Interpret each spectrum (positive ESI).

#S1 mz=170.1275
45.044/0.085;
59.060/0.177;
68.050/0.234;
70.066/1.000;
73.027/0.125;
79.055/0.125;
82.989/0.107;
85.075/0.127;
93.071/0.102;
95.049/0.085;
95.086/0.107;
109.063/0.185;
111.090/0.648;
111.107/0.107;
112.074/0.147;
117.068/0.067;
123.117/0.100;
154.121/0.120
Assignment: Ion C8H16N3O+, likely [M+H]+ of C8H15N3O; structure open. This scan alone may not settle the call. (p = 0.77). RT = 23.7 min.
Peak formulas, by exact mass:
59.060: C2H7N2+ (C6H9NO lost)
68.050: C4H6N+ (C4H10N2O lost)
70.066: C4H8N+ (C4H8N2O lost)
95.049: C6H7O+ (C2H9N3 lost)
95.086: C7H11+ (CH5N3O lost)
109.063: C5H7N3+•

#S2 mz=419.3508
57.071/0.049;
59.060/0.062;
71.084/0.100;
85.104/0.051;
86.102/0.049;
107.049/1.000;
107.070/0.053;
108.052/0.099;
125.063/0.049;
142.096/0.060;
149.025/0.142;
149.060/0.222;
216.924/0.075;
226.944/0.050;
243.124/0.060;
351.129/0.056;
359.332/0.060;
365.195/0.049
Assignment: [M+H]+ of C27H46O3; a weak lead is octadecyl 3-(4-hydroxyphenyl)propanoate, CCCCCCCCCCCCCCCCCCOC(=O)CCc1ccc(O)cc1 or something close to it. This scan alone may not settle the call. (p = 0.68). RT = 23.6 min.
Ranked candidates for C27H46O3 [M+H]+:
octadecyl 3-(4-hydroxyphenyl)propanoate, CCCCCCCCCCCCCCCCCCOC(=O)CCc1ccc(O)cc1: 68%
none of these: 32%
Peak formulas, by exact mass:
107.049: C7H7O+
107.070: C4H11O3+
149.060: C9H9O2+
359.332: C25H43O+ (C2H4O2 lost)

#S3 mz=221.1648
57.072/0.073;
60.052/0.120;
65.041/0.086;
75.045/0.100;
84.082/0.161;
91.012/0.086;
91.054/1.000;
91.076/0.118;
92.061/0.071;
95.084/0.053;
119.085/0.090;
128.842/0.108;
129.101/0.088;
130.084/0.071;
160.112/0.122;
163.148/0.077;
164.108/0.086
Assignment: Ion C13H21N2O+, likely [M+H]+ of C13H20N2O; structure open. This scan alone may not settle the call. (p = 0.88). RT = 26.9 min.
Peak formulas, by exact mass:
84.082: C5H10N+ (C8H11NO lost)
91.054: C7H7+ (C6H14N2O lost)
119.085: C9H11+ (C4H10N2O lost)
160.112: C11H14N+ (C2H7NO lost)
163.148: C12H19+ (CH2N2O lost)

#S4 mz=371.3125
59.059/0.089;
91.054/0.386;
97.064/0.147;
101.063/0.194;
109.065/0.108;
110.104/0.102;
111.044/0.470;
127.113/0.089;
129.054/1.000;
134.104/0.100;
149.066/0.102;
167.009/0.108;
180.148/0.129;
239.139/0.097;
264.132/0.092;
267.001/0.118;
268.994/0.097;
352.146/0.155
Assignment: Ion formula C22H43O4+; adduct and structure open. This scan alone may not settle the call. RT = 26.9 min

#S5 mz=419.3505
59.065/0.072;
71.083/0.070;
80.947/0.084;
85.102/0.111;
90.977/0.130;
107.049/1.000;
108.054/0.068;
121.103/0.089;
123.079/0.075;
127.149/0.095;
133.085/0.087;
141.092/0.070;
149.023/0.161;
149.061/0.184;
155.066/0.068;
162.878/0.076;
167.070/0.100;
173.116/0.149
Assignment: Ion C27H47O3+, likely [M+H]+ of C27H46O3; structure open. (p = 0.76). RT = 24.8 min.
Peak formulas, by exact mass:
85.102: C6H13+
107.049: C7H7O+
167.070: C9H11O3+

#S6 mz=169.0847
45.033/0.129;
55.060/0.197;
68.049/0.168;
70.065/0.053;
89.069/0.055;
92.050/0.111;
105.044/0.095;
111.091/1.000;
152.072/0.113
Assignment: Fragments with one fitting formula: 111.091 C6H11N2+, 92.050 C6H6N+, 45.033 C2H5O+. No confident formula. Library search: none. RT = 28.3 min

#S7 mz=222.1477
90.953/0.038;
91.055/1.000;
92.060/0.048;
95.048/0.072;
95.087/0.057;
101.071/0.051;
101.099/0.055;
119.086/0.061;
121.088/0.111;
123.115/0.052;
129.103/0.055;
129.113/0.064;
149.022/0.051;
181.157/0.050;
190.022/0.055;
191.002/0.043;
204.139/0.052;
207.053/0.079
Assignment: Ion formula C13H20NO2+; adduct and structure open. This scan alone may not settle the call. (p = 0.95). RT = 23.4 min.
Peak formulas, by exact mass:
91.055: C7H7+ (C6H13NO2 lost)
119.086: C9H11+ (C4H9NO2 lost)
121.088: C8H11N+•
204.139: C13H18NO+ (H2O lost)

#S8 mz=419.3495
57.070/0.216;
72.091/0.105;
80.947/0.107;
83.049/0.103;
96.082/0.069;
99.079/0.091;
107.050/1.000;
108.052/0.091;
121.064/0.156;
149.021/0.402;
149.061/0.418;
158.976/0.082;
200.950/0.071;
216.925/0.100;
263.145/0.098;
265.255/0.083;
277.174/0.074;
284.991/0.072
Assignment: Ion C27H47O3+, likely [M+H]+ of C27H46O3; structure open. (p = 0.83). RT = 27.4 min.
Ranked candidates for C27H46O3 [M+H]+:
decyl 3-(3,5-ditert-butyl-4-hydroxyphenyl)propanoate, CCCCCCCCCCOC(=O)CCc1cc(C(C)(C)C)c(O)c(C(C)(C)C)c1: 21%
octadecyl 3-(4-hydroxyphenyl)propanoate, CCCCCCCCCCCCCCCCCCOC(=O)CCc1ccc(O)cc1: 5%
none of these: 74%
Peak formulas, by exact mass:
57.070: C4H9+
83.049: C5H7O+
107.050: C7H7O+
149.061: C9H9O2+

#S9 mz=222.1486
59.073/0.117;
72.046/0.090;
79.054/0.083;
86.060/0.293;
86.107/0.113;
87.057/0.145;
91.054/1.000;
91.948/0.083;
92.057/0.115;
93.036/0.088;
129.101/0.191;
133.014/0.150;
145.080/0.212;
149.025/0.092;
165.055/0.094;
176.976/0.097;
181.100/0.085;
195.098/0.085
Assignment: Ion formula C13H20NO2+; adduct and structure open. This scan alone may not settle the call. (p = 0.95). RT = 27.7 min.
Peak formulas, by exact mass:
79.054: C6H7+ (C7H13NO2 lost)
86.060: C4H8NO+ (C9H12O lost)
91.054: C7H7+ (C6H13NO2 lost)

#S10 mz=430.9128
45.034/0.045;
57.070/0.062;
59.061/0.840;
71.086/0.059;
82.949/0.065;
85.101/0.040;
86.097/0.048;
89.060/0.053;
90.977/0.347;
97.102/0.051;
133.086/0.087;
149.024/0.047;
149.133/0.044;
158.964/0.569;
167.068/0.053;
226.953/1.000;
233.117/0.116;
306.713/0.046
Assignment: Fragments with one fitting formula: 133.086 C6H13O3+, 97.102 C7H13+, 89.060 C4H9O2+, 71.086 C5H11+, 59.061 C2H7N2+, 57.070 C4H9+. No confident formula. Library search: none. RT = 24.4 min

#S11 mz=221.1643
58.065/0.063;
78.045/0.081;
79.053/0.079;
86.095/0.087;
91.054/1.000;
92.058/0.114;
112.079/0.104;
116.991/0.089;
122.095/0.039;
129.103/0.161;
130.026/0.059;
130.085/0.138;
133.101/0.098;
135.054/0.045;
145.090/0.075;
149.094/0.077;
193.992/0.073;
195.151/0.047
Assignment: Ion formula probably C13H21N2O+. This scan alone may not settle the call. (p = 0.66). RT = 26.0 min.
Peak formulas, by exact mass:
58.065: C3H8N+ (C10H13NO lost)
91.054: C7H7+ (C6H14N2O lost)
133.101: C10H13+ (C3H8N2O lost)

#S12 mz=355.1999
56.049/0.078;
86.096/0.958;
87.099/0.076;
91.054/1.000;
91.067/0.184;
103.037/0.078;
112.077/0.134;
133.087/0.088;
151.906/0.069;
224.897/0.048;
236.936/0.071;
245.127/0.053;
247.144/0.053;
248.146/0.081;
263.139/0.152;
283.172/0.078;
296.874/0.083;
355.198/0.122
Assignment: Tentative formulas, best first: C21H27N2O3+ 0.57. If right, neutral C21H26N2O3, [M+H]+. Under C21H27N2O3+: assigned ions: 263.139 C14H19N2O3+, 247.144 C14H19N2O2+, 91.054 C7H7+, 86.096 C5H12N+, 56.049 C3H6N+. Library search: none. RT = 27.9 min

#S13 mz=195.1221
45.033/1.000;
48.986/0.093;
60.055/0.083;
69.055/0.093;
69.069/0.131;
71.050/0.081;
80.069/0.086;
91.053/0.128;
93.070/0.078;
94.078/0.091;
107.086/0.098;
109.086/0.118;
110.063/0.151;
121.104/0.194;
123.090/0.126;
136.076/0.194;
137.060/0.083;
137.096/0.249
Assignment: Ion C8H19O5+, likely [M+H]+ of C8H18O5; structure open. RT = 23.2 min

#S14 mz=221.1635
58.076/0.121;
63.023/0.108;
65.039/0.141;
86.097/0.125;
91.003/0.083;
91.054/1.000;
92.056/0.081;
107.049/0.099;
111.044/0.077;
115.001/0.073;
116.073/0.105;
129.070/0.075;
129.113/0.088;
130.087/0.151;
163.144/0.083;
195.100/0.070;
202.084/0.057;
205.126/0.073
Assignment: Ion C13H21N2O+, likely [M+H]+ of C13H20N2O; structure open. (p = 0.80). RT = 23.9 min.
Peak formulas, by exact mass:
63.023: C5H3+ (C8H18N2O lost)
65.039: C5H5+ (C8H16N2O lost)
86.097: C5H12N+ (C8H9NO lost)
91.054: C7H7+ (C6H14N2O lost)
107.049: C7H7O+ (C6H14N2 lost)
129.070: C10H9+ (C3H12N2O lost)

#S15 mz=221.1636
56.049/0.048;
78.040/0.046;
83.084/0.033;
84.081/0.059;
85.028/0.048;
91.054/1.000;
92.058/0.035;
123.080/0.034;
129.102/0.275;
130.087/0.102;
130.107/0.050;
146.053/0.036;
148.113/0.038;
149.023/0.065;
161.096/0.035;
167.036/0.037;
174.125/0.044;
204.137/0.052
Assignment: Ion formula probably C13H21N2O+. (p = 0.89). RT = 25.4 min.
Peak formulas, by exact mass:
56.049: C3H6N+ (C10H15NO lost)
84.081: C5H10N+ (C8H11NO lost)
91.054: C7H7+ (C6H14N2O lost)
129.102: C6H13N2O+ (C7H8 lost)

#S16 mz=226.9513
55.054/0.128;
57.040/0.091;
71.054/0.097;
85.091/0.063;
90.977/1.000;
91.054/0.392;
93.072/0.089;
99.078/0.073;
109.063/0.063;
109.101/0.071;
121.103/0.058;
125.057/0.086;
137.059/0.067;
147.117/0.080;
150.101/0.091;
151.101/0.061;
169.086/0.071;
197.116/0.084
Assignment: No confident formula. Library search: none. RT = 23.9 min

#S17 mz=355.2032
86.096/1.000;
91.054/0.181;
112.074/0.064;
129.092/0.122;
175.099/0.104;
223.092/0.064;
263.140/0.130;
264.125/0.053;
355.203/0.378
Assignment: Fragments with one fitting formula: 91.054 C7H7+, 86.096 C5H12N+. No confident formula. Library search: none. RT = 28.7 min

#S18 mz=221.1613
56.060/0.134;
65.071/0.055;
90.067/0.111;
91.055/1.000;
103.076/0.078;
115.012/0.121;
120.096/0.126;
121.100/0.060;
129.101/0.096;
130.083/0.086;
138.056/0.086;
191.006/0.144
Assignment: No confident formula. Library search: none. RT = 27.8 min

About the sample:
Instrument: Bruker Daltonics maXis series
Study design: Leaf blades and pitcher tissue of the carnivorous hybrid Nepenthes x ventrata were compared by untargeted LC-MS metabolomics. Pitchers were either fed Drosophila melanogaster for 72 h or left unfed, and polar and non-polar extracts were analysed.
Run type: pooled QC
Method: diluted 1:10 injection, positive mode
Data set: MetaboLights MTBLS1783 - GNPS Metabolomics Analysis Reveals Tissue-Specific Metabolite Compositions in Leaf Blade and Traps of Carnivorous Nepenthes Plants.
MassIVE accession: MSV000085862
